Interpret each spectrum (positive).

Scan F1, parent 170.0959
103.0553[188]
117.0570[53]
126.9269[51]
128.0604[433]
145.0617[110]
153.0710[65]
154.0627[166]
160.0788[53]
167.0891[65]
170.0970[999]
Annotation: Ion formula probably C12H12N+. Elutes at 144 s.

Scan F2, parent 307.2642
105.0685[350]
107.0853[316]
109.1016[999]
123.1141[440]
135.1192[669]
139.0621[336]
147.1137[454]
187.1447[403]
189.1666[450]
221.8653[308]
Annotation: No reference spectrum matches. No confident formula. Small ions: 107.0853 C8H11+. Elutes at 497 s.

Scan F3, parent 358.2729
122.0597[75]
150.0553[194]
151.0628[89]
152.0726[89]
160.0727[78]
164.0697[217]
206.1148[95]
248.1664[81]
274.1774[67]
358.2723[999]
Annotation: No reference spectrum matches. No confident formula. Small ions: 122.0597 C7H8NO+. Elutes at 387 s.

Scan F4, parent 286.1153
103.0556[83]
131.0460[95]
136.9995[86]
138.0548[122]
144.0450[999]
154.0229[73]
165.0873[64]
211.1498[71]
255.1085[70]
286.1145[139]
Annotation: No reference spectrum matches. No confident formula. Small ions: 138.0548 C7H8NO2+. Elutes at 98 s.

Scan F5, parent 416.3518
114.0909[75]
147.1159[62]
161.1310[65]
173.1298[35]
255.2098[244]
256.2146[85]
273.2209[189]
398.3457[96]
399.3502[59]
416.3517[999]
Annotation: [M+H]+ of C27H45NO2; best candidate, uncertain: Tomatidine, CC1CCC2(NC1)OC1CC3C4CCC5CC(O)CCC5(C)C4CCC3(C)C1C2C. This scan alone may not settle the call. Elutes at 333 s.
Ranked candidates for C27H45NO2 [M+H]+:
- Tomatidine, CC1CCC2(NC1)OC1CC3C4CCC5CC(O)CCC5(C)C4CCC3(C)C1C2C: 0.54
- Jurubidine, CC1CCC2(OC1)OC1CC3C4CCC5CC(N)CCC5(C)C4CCC3(C)C1C2C: 0.05
- other: 0.41
Peaks:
- m/z 114.0909 C6H12NO+
- m/z 147.1159 C11H15+
- m/z 255.2098 C19H27+
- m/z 273.2209 C19H29O+
- m/z 416.3517 C27H46NO2+ (precursor)

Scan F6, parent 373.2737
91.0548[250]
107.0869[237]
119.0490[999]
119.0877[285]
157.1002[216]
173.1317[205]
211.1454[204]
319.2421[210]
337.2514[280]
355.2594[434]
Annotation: The ion is C24H37O3+. This scan alone may not settle the call. Elutes at 360 s.
Peaks:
- m/z 91.0548 C7H7+
- m/z 119.0490 C8H7O+
- m/z 157.1002 C12H13+
- m/z 173.1317 C13H17+
- m/z 319.2421 C24H31+
- m/z 337.2514 C24H33O+

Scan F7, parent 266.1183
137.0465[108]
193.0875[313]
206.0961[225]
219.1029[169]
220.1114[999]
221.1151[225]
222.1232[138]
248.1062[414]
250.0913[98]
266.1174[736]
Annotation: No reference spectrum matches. No confident formula. Losses from the precursor: C2H4O2 to 206.0961. Elutes at 172 s.

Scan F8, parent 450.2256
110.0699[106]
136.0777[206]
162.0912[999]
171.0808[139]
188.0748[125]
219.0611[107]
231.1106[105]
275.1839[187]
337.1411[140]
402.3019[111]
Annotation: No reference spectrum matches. No confident formula. Elutes at 165 s.

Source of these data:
Organism or sample type: Mus musculus
Mass spectrometer: impact
Health: healthy
Method: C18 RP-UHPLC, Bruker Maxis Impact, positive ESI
Extract: methanol-water (1:1)
Material: caecum tissue
Title: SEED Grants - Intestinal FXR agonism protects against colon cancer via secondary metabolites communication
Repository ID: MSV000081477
